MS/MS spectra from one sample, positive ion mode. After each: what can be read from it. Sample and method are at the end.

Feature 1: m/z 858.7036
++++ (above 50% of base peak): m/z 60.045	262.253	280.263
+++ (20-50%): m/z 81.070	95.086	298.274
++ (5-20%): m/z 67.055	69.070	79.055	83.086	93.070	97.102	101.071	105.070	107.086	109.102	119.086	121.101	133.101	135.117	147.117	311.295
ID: By mass alone: 119.086 C9H11+, 109.102 C8H13+, 107.086 C8H11+, 105.070 C8H9+, 101.071 C4H9N2O+, 97.102 C7H13+, 95.086 C7H11+, 93.070 C7H9+, 83.086 C6H11+, 81.070 C6H9+, 79.055 C6H7+, 69.070 C5H9+, 67.055 C5H7+. RT 8.9 min.

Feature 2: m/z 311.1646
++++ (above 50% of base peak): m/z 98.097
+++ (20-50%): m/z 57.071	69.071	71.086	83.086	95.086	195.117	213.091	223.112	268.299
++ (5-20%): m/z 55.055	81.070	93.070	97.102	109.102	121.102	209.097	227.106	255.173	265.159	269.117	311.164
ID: By mass alone: 109.102 C8H13+, 98.097 C6H12N+, 97.102 C7H13+, 95.086 C7H11+, 93.070 C7H9+, 83.086 C6H11+, 81.070 C6H9+. RT 8.8 min.

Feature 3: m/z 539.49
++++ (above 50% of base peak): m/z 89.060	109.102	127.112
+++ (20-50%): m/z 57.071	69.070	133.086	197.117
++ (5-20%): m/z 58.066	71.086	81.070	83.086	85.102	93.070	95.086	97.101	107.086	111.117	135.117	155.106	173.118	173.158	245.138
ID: By mass alone: 173.118 C9H17O3+, 127.112 C8H15O+, 111.117 C8H15+, 109.102 C8H13+, 107.086 C8H11+, 97.101 C7H13+, 95.086 C7H11+, 93.070 C7H9+, 89.060 C4H9O2+, 85.102 C6H13+, 83.086 C6H11+, 81.070 C6H9+, 71.086 C5H11+, 69.070 C5H9+, 58.066 C3H8N+. RT 8.9 min.

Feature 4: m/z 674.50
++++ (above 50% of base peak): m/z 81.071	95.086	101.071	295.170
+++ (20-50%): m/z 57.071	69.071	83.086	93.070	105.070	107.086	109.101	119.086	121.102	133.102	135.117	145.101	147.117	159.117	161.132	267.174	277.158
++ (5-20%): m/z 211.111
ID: By mass alone: 161.132 C12H17+, 119.086 C9H11+, 109.101 C8H13+, 107.086 C8H11+, 105.070 C8H9+, 101.071 C4H9N2O+, 95.086 C7H11+, 93.070 C7H9+, 83.086 C6H11+, 81.071 C6H9+. RT 8.8 min.

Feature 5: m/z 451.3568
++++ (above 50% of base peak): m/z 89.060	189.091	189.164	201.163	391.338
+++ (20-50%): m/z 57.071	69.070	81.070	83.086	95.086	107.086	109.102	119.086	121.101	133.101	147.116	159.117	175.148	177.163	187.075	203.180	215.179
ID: By mass alone: 119.086 C9H11+, 109.102 C8H13+, 107.086 C8H11+, 95.086 C7H11+, 89.060 C4H9O2+, 83.086 C6H11+, 81.070 C6H9+, 69.070 C5H9+. RT 9.0 min.

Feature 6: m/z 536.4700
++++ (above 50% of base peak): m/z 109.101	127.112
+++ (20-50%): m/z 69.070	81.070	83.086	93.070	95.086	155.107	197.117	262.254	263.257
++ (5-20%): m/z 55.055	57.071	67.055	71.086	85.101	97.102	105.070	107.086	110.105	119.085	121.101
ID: By mass alone: 155.107 C9H15O2+, 127.112 C8H15O+, 119.085 C9H11+, 109.101 C8H13+, 107.086 C8H11+, 105.070 C8H9+, 97.102 C7H13+, 95.086 C7H11+, 93.070 C7H9+, 85.101 C6H13+, 83.086 C6H11+, 81.070 C6H9+, 71.086 C5H11+, 69.070 C5H9+, 67.055 C5H7+. RT 8.9 min.

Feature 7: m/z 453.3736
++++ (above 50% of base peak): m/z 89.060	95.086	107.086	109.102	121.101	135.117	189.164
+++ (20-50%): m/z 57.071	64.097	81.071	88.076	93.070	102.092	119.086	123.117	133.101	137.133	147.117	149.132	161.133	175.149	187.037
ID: By mass alone: 161.133 C12H17+, 149.132 C11H17+, 137.133 C10H17+, 123.117 C9H15+, 119.086 C9H11+, 109.102 C8H13+, 107.086 C8H11+, 102.092 C5H12NO+, 95.086 C7H11+, 93.070 C7H9+, 89.060 C4H9O2+, 88.076 C4H10NO+. RT 8.8 min.

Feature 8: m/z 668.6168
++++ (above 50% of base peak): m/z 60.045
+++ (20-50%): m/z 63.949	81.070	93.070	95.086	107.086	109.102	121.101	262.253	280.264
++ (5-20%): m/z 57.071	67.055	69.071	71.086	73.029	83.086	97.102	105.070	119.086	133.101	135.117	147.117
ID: By mass alone: 119.086 C9H11+, 109.102 C8H13+, 107.086 C8H11+, 105.070 C8H9+, 97.102 C7H13+, 95.086 C7H11+, 93.070 C7H9+, 83.086 C6H11+, 81.070 C6H9+, 73.029 C3H5O2+, 71.086 C5H11+, 67.055 C5H7+. RT 8.8 min.

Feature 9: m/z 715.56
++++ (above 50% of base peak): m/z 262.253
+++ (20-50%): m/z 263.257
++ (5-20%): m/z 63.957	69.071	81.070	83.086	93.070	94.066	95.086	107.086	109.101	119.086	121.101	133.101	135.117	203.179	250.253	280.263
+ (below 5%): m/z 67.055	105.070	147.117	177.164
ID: By mass alone: 119.086 C9H11+, 109.101 C8H13+, 107.086 C8H11+, 95.086 C7H11+, 94.066 C6H8N+, 93.070 C7H9+, 81.070 C6H9+. RT 8.9 min.

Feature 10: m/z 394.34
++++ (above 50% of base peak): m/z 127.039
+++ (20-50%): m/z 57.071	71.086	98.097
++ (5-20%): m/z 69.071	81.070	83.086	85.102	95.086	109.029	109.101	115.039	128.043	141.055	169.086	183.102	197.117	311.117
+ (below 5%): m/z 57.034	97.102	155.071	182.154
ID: Ion formula probably C25H45O3+. What was isolated is the M+1 isotope of that ion. RT 8.7 min.

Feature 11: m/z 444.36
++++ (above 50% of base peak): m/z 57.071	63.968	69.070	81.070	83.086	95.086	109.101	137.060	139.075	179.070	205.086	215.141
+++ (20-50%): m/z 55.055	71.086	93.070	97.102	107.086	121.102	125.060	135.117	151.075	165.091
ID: By mass alone: 125.060 C7H9O2+, 109.101 C8H13+, 107.086 C8H11+, 97.102 C7H13+, 95.086 C7H11+, 93.070 C7H9+, 83.086 C6H11+, 81.070 C6H9+, 71.086 C5H11+, 69.070 C5H9+. RT 8.8 min.

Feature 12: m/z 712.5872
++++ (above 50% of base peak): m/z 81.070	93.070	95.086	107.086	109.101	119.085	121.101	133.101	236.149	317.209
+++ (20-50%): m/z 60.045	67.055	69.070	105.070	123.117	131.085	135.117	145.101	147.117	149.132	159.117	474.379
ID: By mass alone: 131.085 C10H11+, 123.117 C9H15+, 119.085 C9H11+, 109.101 C8H13+, 107.086 C8H11+, 105.070 C8H9+, 95.086 C7H11+, 93.070 C7H9+, 81.070 C6H9+, 69.070 C5H9+, 67.055 C5H7+, 60.045 C2H6NO+. RT 8.7 min.

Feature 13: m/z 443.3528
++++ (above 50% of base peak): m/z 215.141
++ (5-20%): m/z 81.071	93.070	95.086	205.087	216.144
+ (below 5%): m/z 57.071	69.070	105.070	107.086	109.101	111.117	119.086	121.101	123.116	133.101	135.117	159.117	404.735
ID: By mass alone: 95.086 C7H11+, 93.070 C7H9+, 81.071 C6H9+. RT 8.7 min.

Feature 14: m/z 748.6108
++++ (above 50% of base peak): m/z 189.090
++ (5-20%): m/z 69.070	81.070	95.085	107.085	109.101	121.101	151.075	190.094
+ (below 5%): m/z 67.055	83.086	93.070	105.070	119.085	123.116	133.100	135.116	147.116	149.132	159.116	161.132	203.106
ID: By mass alone: 109.101 C8H13+, 107.085 C8H11+, 95.085 C7H11+, 81.070 C6H9+, 69.070 C5H9+. RT 9.0 min.

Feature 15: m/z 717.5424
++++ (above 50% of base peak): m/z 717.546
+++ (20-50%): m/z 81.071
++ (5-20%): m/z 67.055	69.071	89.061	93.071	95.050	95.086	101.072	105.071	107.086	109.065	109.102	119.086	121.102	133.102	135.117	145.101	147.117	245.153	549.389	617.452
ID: By mass alone: 109.102 C8H13+, 109.065 C7H9O+, 107.086 C8H11+, 101.072 C4H9N2O+, 95.086 C7H11+. RT 8.7 min.

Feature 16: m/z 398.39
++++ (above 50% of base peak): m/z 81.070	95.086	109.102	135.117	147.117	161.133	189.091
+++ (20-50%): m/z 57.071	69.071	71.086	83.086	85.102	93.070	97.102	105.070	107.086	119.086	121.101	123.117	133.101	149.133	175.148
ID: By mass alone: 161.133 C12H17+, 149.133 C11H17+, 123.117 C9H15+, 119.086 C9H11+, 109.102 C8H13+, 107.086 C8H11+, 105.070 C8H9+, 97.102 C7H13+, 95.086 C7H11+, 93.070 C7H9+, 85.102 C6H13+, 83.086 C6H11+, 81.070 C6H9+. RT 8.8 min.

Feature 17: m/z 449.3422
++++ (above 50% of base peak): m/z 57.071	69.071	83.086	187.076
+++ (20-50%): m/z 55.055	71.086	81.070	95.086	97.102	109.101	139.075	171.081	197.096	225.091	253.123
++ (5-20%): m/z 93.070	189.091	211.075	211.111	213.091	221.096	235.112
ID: By mass alone: 109.101 C8H13+, 97.102 C7H13+, 95.086 C7H11+, 93.070 C7H9+, 83.086 C6H11+, 81.070 C6H9+. RT 8.9 min.

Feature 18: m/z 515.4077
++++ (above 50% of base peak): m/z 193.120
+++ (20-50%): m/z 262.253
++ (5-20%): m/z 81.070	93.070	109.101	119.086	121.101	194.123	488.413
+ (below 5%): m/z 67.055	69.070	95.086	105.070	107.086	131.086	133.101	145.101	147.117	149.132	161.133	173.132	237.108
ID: By mass alone: 119.086 C9H11+, 109.101 C8H13+, 93.070 C7H9+, 81.070 C6H9+. RT 8.9 min.

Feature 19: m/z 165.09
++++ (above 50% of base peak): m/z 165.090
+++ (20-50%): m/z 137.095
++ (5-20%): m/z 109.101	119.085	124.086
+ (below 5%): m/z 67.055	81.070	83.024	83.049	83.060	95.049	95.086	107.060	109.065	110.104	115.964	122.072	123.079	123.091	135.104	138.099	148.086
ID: By mass alone: 122.072 C6H8N3+, 119.085 C9H11+, 109.101 C8H13+, 81.070 C6H9+, 67.055 C5H7+. RT 9.0 min.

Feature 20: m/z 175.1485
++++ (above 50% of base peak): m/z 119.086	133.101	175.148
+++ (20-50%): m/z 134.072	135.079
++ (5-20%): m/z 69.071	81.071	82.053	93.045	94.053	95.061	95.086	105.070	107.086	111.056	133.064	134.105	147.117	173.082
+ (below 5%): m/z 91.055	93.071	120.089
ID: By mass alone: 119.086 C9H11+, 107.086 C8H11+, 105.070 C8H9+, 95.086 C7H11+, 91.055 C7H7+. RT 8.8 min.

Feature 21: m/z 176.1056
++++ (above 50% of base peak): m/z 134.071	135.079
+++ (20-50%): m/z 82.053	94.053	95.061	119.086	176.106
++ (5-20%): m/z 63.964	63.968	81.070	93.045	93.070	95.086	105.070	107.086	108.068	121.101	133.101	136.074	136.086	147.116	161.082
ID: By mass alone: 161.082 C8H9N4+, 134.071 C7H8N3+, 119.086 C9H11+, 107.086 C8H11+, 95.086 C7H11+, 93.070 C7H9+, 81.070 C6H9+. RT 8.9 min.

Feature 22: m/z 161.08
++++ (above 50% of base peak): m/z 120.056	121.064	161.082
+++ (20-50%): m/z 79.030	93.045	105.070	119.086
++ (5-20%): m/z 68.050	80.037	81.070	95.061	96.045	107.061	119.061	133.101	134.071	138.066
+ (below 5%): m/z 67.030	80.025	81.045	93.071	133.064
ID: By mass alone: 107.061 C6H7N2+, 96.045 C5H6NO+, 95.061 C5H7N2+, 93.045 C5H5N2+, 81.070 C6H9+, 79.030 C4H3N2+, 68.050 C4H6N+. RT 8.9 min.

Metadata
Sample origin: Euphorbiaceae
Mass spectrometer: Q-Exactive Plus
Preparation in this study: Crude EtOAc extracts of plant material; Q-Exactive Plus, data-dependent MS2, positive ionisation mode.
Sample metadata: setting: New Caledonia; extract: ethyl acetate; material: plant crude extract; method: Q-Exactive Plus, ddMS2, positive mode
Study: New Caledonian Euphorbiaceae part1
